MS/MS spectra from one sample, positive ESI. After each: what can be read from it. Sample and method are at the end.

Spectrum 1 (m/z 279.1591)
149.0235	100	C8H5O3+
279.1573	5	C16H23O4+ (precursor)
-> C16H23O4+; most likely C16H22O4 as [M+H]+. No structure assigned. Confidence 0.78. Eluted at 19.5 min.
Structure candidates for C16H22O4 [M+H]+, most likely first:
Dibutyl phthalate, CCCCOC(=O)c1ccccc1C(=O)OCCCC 0.26
Diisobutyl phthalate, CC(C)COC(=O)c1ccccc1C(=O)OCC(C)C 0.05
Octyl hydrogen phthalate, CCCCCCCCOC(=O)c1ccccc1C(=O)O 0.04
other 0.65

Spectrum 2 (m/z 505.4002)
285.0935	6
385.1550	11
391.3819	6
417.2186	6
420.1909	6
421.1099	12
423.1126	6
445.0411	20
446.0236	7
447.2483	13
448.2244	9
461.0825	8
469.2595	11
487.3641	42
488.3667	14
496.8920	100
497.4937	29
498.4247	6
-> Ion formula probably C30H53N2O4+. This scan alone may not settle the call. Eluted at 19.5 min.

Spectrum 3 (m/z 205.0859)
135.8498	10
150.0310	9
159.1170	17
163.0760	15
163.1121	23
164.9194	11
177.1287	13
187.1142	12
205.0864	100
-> Ion formula probably C12H13O3+. This scan alone may not settle the call. Eluted at 19.6 min.

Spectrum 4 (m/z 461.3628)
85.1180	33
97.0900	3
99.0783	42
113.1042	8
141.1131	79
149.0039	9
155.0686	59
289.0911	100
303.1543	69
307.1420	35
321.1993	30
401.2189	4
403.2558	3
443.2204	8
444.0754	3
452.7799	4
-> Ion formula probably C29H49O4+. This scan alone may not settle the call. Some main peaks are unassigned, so the spectrum may be mixed. Eluted at 19.6 min.

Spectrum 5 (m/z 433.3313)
97.9182	5
98.9841	54
108.9431	5
132.9869	4
133.0855	5
149.0235	100	C8H5O3+
171.1485	5
177.1321	5
208.9521	9
210.9506	15
245.2100	5	C14H29O3+
255.1235	5
309.3192	4
341.8347	5
379.0847	4
407.8290	5
415.3246	5	C27H43O3+ (loss of H2O)
416.1925	4
-> Ion formula probably C27H45O4+. Confidence 0.58. Eluted at 19.7 min.
Structure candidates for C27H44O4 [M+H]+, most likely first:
2-O-decyl 1-O-nonyl benzene-1,2-dicarboxylate, CCCCCCCCCCOC(=O)c1ccccc1C(=O)OCCCCCCCCC 0.16
other 0.84

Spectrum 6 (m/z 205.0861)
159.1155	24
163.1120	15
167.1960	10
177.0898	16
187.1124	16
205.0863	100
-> Ion formula C12H13O3+; adduct and structure open. This scan alone may not settle the call. Eluted at 19.8 min.

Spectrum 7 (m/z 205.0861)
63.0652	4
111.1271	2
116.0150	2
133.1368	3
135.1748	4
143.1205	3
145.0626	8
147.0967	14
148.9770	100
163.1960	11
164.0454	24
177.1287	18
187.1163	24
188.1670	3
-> Ion formula C12H13O3+; adduct and structure open. This scan alone may not settle the call. Some main peaks are unassigned, so the spectrum may be mixed. Eluted at 19.8 min.

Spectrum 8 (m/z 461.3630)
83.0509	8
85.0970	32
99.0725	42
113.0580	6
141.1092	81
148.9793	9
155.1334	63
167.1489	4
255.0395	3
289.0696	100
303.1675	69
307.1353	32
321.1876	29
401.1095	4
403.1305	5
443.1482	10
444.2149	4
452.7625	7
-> Ion formula C29H49O4+; adduct and structure open. This scan alone may not settle the call. Some main peaks are unassigned, so the spectrum may be mixed. Eluted at 19.8 min.

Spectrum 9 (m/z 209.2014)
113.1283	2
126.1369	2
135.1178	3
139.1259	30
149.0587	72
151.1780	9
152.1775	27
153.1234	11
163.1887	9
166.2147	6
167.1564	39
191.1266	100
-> Ion formula C13H25N2+; adduct and structure open. This scan alone may not settle the call. Some main peaks are unassigned, so the spectrum may be mixed. Eluted at 19.8 min.

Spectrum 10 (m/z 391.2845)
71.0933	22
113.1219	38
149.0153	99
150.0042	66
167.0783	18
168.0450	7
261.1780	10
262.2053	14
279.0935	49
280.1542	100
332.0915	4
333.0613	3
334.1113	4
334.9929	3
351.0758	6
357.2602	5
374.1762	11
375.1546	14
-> Ion formula probably C24H39O4+. This scan alone may not settle the call. Some main peaks are unassigned, so the spectrum may be mixed. Eluted at 19.9 min.

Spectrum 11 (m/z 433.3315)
98.9841	57
114.8869	4
115.0174	4
149.0235	100	C8H5O3+
196.7755	3
208.9539	16
210.9512	14
368.7509	4
377.2837	4
-> Ion formula probably C27H45O4+. Confidence 0.58. Eluted at 19.9 min.
Structure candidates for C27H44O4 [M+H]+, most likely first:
2-O-decyl 1-O-nonyl benzene-1,2-dicarboxylate, CCCCCCCCCCOC(=O)c1ccccc1C(=O)OCCCCCCCCC 0.16
other 0.84

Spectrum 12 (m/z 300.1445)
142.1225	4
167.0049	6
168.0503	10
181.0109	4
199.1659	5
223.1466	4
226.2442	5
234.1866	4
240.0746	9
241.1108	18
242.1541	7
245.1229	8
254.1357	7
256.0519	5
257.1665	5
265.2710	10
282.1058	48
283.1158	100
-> Ranked ion formulas (unconfirmed): C18H22NOS+, score 0.15. Eluted at 19.9 min.

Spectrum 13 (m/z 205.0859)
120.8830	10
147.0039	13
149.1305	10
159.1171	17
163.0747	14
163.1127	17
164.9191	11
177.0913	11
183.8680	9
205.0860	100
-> Ion formula probably C12H13O3+. This scan alone may not settle the call. Eluted at 20.0 min.

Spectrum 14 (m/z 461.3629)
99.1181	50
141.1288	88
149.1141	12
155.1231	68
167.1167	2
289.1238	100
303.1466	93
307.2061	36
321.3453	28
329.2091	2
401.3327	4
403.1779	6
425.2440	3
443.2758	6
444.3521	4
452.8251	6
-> Ion formula C29H49O4+; adduct and structure open. This scan alone may not settle the call. Some main peaks are unassigned, so the spectrum may be mixed. Eluted at 20.0 min.

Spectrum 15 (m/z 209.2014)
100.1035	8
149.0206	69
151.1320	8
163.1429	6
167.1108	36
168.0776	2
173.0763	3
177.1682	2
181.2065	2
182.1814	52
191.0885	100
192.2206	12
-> Ion formula C13H25N2+; adduct and structure open. This scan alone may not settle the call. Some main peaks are unassigned, so the spectrum may be mixed. Eluted at 20.1 min.

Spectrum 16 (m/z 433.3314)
98.9840	58
107.9060	4
121.0978	4
124.8704	4
148.8950	4
149.0235	100	C8H5O3+
208.9530	6
210.9505	11
222.1845	3
234.2752	4
247.9484	4
309.0499	4
329.8304	5
351.9002	3
395.8311	4
430.8870	3
430.9075	3
-> Ion formula probably C27H45O4+. Confidence 0.58. Eluted at 20.1 min.
Structure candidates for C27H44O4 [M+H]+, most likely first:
2-O-decyl 1-O-nonyl benzene-1,2-dicarboxylate, CCCCCCCCCCOC(=O)c1ccccc1C(=O)OCCCCCCCCC 0.16
other 0.84

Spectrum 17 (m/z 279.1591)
149.0235	100	C8H5O3+
279.1563	5	C16H23O4+ (precursor)
-> C16H23O4+; most likely C16H22O4 as [M+H]+. No structure assigned. Confidence 0.78. Eluted at 20.2 min.
Structure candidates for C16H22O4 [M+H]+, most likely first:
Diisobutyl phthalate, CC(C)COC(=O)c1ccccc1C(=O)OCC(C)C 0.26
Dibutyl phthalate, CCCCOC(=O)c1ccccc1C(=O)OCCCC 0.05
Octyl hydrogen phthalate, CCCCCCCCOC(=O)c1ccccc1C(=O)O 0.05
other 0.64

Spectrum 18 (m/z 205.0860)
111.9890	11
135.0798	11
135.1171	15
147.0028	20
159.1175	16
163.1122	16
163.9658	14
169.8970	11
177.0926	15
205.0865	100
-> Ion formula probably C12H13O3+. This scan alone may not settle the call. Eluted at 20.2 min.

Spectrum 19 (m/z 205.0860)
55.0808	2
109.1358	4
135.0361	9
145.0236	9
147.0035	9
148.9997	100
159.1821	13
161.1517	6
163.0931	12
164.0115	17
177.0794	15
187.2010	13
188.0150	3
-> Ion formula C12H13O3+; adduct and structure open. This scan alone may not settle the call. Some main peaks are unassigned, so the spectrum may be mixed. Eluted at 20.2 min.

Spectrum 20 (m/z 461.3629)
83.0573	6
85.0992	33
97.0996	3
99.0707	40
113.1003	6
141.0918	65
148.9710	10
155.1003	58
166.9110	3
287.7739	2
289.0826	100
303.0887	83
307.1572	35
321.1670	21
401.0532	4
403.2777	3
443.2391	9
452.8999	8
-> Ion formula probably C29H49O4+. This scan alone may not settle the call. Some main peaks are unassigned, so the spectrum may be mixed. Eluted at 20.2 min.

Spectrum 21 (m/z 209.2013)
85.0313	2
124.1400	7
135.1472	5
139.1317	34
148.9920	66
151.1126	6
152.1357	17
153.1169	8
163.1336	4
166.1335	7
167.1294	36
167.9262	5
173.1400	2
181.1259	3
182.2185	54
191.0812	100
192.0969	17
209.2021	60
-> Ion formula C13H25N2+; adduct and structure open. This scan alone may not settle the call. Some main peaks are unassigned, so the spectrum may be mixed. Eluted at 20.3 min.

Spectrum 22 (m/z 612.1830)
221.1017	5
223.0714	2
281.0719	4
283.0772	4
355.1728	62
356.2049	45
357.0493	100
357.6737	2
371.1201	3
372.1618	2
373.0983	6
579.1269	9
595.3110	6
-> Reads as siloxane background ion. This scan alone may not settle the call. Confidence 0.93. Eluted at 20.3 min.

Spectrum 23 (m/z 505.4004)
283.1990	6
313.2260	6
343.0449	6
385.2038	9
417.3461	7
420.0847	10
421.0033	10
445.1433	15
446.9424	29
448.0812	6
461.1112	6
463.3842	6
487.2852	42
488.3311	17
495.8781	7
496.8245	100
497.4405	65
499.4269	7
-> Ion formula probably C30H53N2O4+. This scan alone may not settle the call. Some main peaks are unassigned, so the spectrum may be mixed. Eluted at 20.4 min.

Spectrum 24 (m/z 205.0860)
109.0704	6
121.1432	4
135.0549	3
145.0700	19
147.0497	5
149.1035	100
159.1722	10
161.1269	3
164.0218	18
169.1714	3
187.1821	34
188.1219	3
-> Ion formula C12H13O3+; adduct and structure open. This scan alone may not settle the call. Some main peaks are unassigned, so the spectrum may be mixed. Eluted at 20.4 min.

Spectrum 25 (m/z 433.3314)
98.9840	66
149.0234	100	C8H5O3+
150.0111	4
177.0302	4
186.7805	4
208.9534	13
209.0671	4
210.9514	13
309.6913	4
313.3053	4
373.1155	5
397.4038	5
430.2993	4
430.3306	4
-> Ion formula probably C27H45O4+. Confidence 0.58. Eluted at 20.5 min.
Structure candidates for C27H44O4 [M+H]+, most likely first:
2-O-decyl 1-O-nonyl benzene-1,2-dicarboxylate, CCCCCCCCCCOC(=O)c1ccccc1C(=O)OCCCCCCCCC 0.16
other 0.84

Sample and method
Mass spectrometer: LTQ Velos ETD
Run type: blank
Method: lipidomics LC-MS/MS positive mode
Title: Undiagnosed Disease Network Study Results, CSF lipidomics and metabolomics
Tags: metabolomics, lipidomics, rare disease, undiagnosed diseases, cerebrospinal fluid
